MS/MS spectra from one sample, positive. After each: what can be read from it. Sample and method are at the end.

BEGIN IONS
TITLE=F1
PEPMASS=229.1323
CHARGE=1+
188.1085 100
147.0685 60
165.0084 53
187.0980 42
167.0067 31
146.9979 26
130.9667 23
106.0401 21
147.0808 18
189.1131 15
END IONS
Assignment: No annotation. Elutes at 7.5 min.

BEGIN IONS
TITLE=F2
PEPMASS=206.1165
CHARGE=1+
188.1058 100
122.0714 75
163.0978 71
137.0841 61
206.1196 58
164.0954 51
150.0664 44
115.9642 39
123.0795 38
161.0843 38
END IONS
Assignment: Neutral losses: H2O to 188.1058. Elutes at 5.8 min.

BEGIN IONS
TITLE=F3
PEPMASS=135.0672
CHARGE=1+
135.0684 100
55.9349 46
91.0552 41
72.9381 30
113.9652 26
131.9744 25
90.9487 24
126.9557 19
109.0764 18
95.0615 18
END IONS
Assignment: By mass alone: 91.0552 C7H7+. Commonly read as 91.0552 (benzyl or tropylium), though other structures fit. Elutes at 8.1 min.

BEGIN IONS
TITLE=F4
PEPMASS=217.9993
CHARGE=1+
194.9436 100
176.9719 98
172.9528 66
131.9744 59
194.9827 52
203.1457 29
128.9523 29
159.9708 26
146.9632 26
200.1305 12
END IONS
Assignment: Reads as inorganic or metal-containing ion. Estimated probability 0.80. Elutes at 8.3 min.

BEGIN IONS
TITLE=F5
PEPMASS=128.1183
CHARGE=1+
111.0917 100 C6H11N2+
70.0654 42 C4H8N+
85.0760 29 C4H9N2+
86.0064 29
85.0069 18
112.9667 15
72.0810 13 C4H10N+
128.1182 12 precursor
59.0608 10 C2H7N2+
83.0604 9 C4H7N2+
END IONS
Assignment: C6H14N3+; most likely C6H13N3 as [M+H]+. No structure assigned. Estimated probability 0.79. Elutes at 7.8 min.

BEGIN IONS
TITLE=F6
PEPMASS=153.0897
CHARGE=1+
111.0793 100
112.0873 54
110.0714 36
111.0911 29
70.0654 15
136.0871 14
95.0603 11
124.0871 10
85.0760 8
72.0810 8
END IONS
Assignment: Neutral losses: C2H2O to 111.0793. By mass alone: 111.0911 C6H11N2+, 95.0603 C5H7N2+, 85.0760 C4H9N2+, 72.0810 C4H10N+. Elutes at 6.1 min.

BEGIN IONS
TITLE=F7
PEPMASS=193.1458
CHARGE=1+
151.0978 100 C7H11N4+
176.1057 72
110.0714 55 C5H8N3+
111.0917 50 C6H11N2+
124.0872 47 C6H10N3+
135.0808 38
153.1137 33 C7H13N4+
111.0797 32
134.0714 31 C7H8N3+
109.0761 30 C6H9N2+
END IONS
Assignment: Tentative composition C10H17N4+. This spectrum alone may not be enough to confirm it. Estimated probability 0.84. Elutes at 5.2 min.

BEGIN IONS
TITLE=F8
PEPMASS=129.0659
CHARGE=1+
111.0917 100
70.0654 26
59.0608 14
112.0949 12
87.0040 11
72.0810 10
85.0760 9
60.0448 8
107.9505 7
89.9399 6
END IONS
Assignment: Tentative composition C5H9N2O2+. Some main peaks are unassigned, so the spectrum may be mixed. Elutes at 7.4 min.

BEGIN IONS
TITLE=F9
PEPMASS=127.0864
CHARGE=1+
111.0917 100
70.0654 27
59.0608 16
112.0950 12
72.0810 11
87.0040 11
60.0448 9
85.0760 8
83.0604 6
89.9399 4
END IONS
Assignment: The ion is C6H11N2O+. Elutes at 7.6 min.

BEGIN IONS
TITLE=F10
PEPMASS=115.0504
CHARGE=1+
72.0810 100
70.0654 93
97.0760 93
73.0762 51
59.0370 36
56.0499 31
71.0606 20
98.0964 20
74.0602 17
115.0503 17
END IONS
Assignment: Tentative composition C4H7N2O2+. This spectrum alone may not be enough to confirm it. Some main peaks are unassigned, so the spectrum may be mixed. Elutes at 6.9 min.

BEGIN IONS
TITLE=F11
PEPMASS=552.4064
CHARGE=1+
184.0735 100 C5H15NO4P+
104.1070 31 C5H14NO+
86.0965 11 C5H12N+
185.0771 6
552.4026 5 precursor
125.0000 5 C2H6O4P+
60.0812 3
END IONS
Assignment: C28H59NO7P+; most likely C28H58NO7P as [M+H]+. No structure assigned. Estimated probability 0.98. Elutes at 4.8 min.

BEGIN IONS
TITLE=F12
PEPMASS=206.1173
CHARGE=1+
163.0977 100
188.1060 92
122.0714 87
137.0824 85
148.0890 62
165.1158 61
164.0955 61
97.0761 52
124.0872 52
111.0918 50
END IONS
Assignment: Tentative composition C12H16NO2+. This spectrum alone may not be enough to confirm it. Elutes at 6.2 min.

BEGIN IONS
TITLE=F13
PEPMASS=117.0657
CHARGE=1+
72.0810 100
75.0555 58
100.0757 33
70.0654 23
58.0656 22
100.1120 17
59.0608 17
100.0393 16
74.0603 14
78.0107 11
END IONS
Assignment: C4H9N2O2+; most likely C4H8N2O2 as [M+H]+. No structure assigned. Elutes at 5.5 min.

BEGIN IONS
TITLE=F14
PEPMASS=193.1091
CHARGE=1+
151.0978 100 C7H11N4+
110.0714 67 C5H8N3+
176.1058 58 C9H12N4+•
124.0872 48 C6H10N3+
111.0917 42 C6H11N2+
135.0810 40
134.0714 33 C7H8N3+
111.0796 33 C7H11O+
136.0874 31 C7H10N3+
135.0444 29
END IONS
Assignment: Tentative composition C9H13N4O+. This ion alone may not settle the call. Estimated probability 0.70. Elutes at 5.6 min.

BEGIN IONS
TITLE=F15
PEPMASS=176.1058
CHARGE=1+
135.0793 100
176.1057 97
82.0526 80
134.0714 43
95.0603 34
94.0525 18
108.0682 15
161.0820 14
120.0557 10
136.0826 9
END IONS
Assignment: Tentative composition C11H14NO+. This ion alone may not settle the call. Elutes at 5.7 min.

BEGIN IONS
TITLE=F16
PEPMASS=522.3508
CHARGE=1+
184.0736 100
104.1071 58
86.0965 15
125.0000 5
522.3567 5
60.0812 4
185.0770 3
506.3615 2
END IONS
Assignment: By mass alone: 104.1071 C5H14NO+, 86.0965 C5H12N+. Commonly read as 104.1071 (choline), though other structures fit. Tentative formulas, best first: C26H49N3NaO6+ (score 0.14, explains 91%). Elutes at 5.1 min.

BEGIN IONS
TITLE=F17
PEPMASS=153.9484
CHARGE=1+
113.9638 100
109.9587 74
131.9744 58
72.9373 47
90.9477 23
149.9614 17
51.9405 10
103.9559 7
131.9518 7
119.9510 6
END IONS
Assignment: Reads as inorganic or metal-containing ion. Estimated probability 0.80. Elutes at 9.0 min.

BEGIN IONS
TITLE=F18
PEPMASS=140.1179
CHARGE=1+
98.0712 100 C4H8N3+
122.0713 55
99.0552 24
58.0292 14
140.1180 14 precursor
97.0760 6 C5H9N2+
98.0963 5 C6H12N+
57.0452 5 C2H5N2+
99.0745 5
81.0448 5 C4H5N2+
END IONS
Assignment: C7H14N3+; most likely C7H13N3 as [M+H]+. No structure assigned. Estimated probability 0.86. Elutes at 5.8 min.

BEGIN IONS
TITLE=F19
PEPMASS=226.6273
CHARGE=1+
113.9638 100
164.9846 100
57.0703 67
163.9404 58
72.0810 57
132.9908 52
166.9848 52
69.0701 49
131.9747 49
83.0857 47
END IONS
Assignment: No confident match or formula. Elutes at 5.2 min.

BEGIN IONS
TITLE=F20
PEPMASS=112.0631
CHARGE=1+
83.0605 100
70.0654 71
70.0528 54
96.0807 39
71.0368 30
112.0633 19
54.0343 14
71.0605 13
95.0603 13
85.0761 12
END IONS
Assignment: Neutral losses: C2H2O to 70.0528. By mass alone: 95.0603 C5H7N2+, 83.0605 C4H7N2+, 71.0605 C3H7N2+, 70.0654 C4H8N+, 54.0343 C3H4N+. Commonly read as 70.0654 (proline immonium), though other structures fit. Elutes at 5.6 min.

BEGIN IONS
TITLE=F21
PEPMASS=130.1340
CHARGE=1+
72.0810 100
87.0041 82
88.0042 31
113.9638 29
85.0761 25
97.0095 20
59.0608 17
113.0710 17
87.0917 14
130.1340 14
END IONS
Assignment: C6H16N3+; most likely C6H15N3 as [M+H]+. No structure assigned. Elutes at 5.3 min.

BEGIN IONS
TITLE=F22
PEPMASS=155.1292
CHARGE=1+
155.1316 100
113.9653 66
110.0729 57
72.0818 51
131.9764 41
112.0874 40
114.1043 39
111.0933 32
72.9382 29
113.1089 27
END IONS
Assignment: By mass alone: 72.0818 C4H10N+. Elutes at 4.8 min.

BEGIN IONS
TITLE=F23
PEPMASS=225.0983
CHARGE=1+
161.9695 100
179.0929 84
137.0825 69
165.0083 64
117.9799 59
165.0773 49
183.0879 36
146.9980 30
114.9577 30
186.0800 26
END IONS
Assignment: The ion is C9H13N4O3+. This scan alone may not settle the call. Some main peaks are unassigned, so the spectrum may be mixed. Elutes at 6.7 min.

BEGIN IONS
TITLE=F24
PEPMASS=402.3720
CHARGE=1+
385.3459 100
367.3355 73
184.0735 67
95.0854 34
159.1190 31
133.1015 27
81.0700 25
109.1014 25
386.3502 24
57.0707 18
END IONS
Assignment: Neutral losses: NH3 to 385.3459, H2O + NH3 to 367.3355. By mass alone: 133.1015 C10H13+, 109.1014 C8H13+, 95.0854 C7H11+, 81.0700 C6H9+, 57.0707 C4H9+. Elutes at 7.8 min.

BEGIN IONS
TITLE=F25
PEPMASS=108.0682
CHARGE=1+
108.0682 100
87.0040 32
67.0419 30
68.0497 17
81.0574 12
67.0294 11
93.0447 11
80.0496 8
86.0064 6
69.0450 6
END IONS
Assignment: Neutral losses: HCN to 81.0574. By mass alone: 93.0447 C5H5N2+, 80.0496 C5H6N+, 69.0450 C3H5N2+, 68.0497 C4H6N+, 67.0294 C3H3N2+. Elutes at 5.4 min.

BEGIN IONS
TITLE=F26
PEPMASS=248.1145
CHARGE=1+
161.0821 100 C8H9N4+
179.0928 71 C8H11N4O+
137.0824 55 C6H9N4+
220.1192 22 C10H14N5O+
162.0862 11
207.0879 10 C9H11N4O2+
124.0872 10 C6H10N3+
165.0774 9 C7H9N4O+
180.0966 8
202.1096 7 C10H12N5+
END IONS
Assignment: Tentative composition C11H14N5O2+. Estimated probability 0.61. Elutes at 7.2 min.

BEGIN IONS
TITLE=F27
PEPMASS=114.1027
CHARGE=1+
72.0810 100 C4H10N+
83.0604 41 C4H7N2+
114.1025 37 precursor
70.0654 36 C4H8N+
96.0807 17
55.0547 14 C4H7+
97.0759 11 C5H9N2+
73.0762 11 C3H9N2+
71.0606 8 C3H7N2+
56.0499 7 C3H6N+
END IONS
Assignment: C5H12N3+; most likely C5H11N3 as [M+H]+. No structure assigned. Estimated probability 0.89. Elutes at 5.3 min.

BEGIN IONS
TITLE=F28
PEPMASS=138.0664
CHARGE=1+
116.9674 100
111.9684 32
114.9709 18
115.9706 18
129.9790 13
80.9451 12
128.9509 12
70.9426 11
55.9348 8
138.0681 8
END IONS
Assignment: Tentative composition C6H8N3O+. This spectrum alone may not be enough to confirm it. Some main peaks are unassigned, so the spectrum may be mixed. Elutes at 8.7 min.

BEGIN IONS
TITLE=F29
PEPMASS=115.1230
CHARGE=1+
72.0810 100 C4H10N+
70.0654 35 C4H8N+
73.0762 23 C3H9N2+
55.0547 14 C4H7+
56.0500 11 C3H6N+
97.0761 9
74.0603 9
115.1230 8 precursor
75.0555 7
98.0964 7 C6H12N+
END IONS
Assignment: C6H15N2+; most likely C6H14N2 as [M+H]+. No structure assigned. Estimated probability 0.89. Elutes at 5.5 min.

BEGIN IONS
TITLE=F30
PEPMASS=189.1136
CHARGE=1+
149.0823 100 C7H9N4+
148.0890 49
189.1137 47 precursor
80.0496 37 C5H6N+
67.0294 35 C3H3N2+
108.0558 29 C5H6N3+
107.0605 28 C6H7N2+
124.0871 28 C6H10N3+
121.9662 22
122.0714 20 C6H8N3+
END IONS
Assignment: Tentative composition C10H13N4+. This spectrum alone may not be enough to confirm it. Estimated probability 0.70. Elutes at 5.8 min.

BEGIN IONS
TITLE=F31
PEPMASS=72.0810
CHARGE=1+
72.0810 100 precursor
55.0547 24 C4H7+
56.0499 19 C3H6N+
57.0578 8
55.0183 6
54.0343 3
70.0653 1
END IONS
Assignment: C4H10N+; most likely C4H9N as [M+H]+. No structure assigned. Estimated probability 0.91. Elutes at 7.1 min.
Structure candidates for C4H9N [M+H]+, most likely first: 0.43 Pyrrolidine, C1CCNC1; 0.08 3-Buten-1-amine, C=CCCN; 0.03 cyclopropyl(methanidyl)azanium, [CH2-][NH2+]C1CC1; 0.46 none of these

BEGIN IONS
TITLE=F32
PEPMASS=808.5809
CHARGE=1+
146.9819 100 C2H5NaO4P+
184.0735 52
86.0965 49 C5H12N+
625.5163 10
95.0855 9 C7H11+
81.0700 9 C6H9+
67.0545 6 C5H7+
69.0702 5 C5H9+
626.5178 5
83.0856 5 C6H11+
END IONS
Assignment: C44H84NNaO8P+; most likely C44H84NO8P as [M+Na]+. No structure assigned. Estimated probability 0.74. Elutes at 5.6 min.

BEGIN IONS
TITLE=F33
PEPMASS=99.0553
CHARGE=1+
99.0553 100 precursor
72.0447 64 C3H6NO+
56.0500 52 C3H6N+
58.0530 30
57.0452 30 C2H5N2+
82.0653 30
72.0685 29
59.0608 27
85.0397 15 C3H5N2O+
81.0449 14 C4H5N2+
END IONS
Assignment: C4H7N2O+; most likely C4H6N2O as [M+H]+. No structure assigned. Estimated probability 0.90. Elutes at 5.5 min.

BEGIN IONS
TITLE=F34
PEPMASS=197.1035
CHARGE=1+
179.0928 100 C8H11N4O+
137.0823 71 C6H9N4+
110.0714 51 C5H8N3+
155.0928 49 C6H11N4O+
112.0870 44 C5H10N3+
174.9954 40
111.0918 40 C6H11N2+
138.1045 36
85.0761 36 C4H9N2+
70.0654 35 C4H8N+
END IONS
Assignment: Tentative composition C8H13N4O2+. Estimated probability 0.72. Elutes at 6.6 min.

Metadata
Source: Mus musculus
Acquired on: Q-Exactive
Preparation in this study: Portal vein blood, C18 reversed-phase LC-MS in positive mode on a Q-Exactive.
Sample: method: C18 reversed-phase, positive mode, Q-Exactive; time: 8 weeks; treatment: air (control); latitude and longitude as deposited: 32.84 N, 117.26 W; medium: high-fat diet; genotype: LDLR knockout; material: portal vein blood
Dataset: Mouse Blood Metabolites
